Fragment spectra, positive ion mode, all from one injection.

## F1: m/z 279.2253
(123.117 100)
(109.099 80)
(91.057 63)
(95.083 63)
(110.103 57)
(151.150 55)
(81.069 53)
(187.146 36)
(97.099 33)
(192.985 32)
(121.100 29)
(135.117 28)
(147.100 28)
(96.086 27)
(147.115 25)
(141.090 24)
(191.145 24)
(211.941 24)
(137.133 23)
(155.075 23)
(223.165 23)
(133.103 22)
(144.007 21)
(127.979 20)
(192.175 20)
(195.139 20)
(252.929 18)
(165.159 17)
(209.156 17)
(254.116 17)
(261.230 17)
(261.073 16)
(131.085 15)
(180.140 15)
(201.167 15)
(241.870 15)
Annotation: No confident match or formula. Observed at 5.8 min.

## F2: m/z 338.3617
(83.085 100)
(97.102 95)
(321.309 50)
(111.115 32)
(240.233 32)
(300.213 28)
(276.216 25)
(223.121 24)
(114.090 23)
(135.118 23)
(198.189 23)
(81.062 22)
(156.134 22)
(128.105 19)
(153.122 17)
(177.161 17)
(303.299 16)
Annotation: Small ions: 97.102 C7H13+, 83.085 C6H11+. Observed at 8.5 min.

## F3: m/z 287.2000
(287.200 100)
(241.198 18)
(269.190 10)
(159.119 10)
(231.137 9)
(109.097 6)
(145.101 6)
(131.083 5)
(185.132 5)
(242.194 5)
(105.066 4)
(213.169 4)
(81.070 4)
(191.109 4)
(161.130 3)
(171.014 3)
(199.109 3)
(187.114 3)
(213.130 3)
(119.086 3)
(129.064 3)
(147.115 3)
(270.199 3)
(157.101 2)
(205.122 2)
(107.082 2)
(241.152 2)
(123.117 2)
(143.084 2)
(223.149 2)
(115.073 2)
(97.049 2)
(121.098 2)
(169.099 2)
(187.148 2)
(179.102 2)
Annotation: Composition C19H27O2+; not identified further. A better scan would help confirm this. Observed at 3.5 min.

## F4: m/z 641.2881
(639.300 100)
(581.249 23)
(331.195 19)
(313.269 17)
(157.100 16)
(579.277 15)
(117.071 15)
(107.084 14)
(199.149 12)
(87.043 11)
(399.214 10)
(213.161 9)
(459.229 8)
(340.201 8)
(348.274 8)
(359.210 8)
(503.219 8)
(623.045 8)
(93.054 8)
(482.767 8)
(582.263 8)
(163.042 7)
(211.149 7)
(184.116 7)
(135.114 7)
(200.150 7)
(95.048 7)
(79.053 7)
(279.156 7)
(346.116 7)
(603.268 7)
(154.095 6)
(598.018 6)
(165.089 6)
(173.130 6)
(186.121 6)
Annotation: Small ions: 157.100 C12H13+, 117.071 C9H9+, 93.054 C3H9O3+. Observed at 5.4 min.

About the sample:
Organism: Homo sapiens
Mass spectrometer: maXis
Study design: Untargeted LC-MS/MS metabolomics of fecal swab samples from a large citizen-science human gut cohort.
Material: feces
Extract: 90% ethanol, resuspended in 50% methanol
Clinical group: unhealthy (not otherwise specified)
Title: AmericanGut3K dataset
Accession: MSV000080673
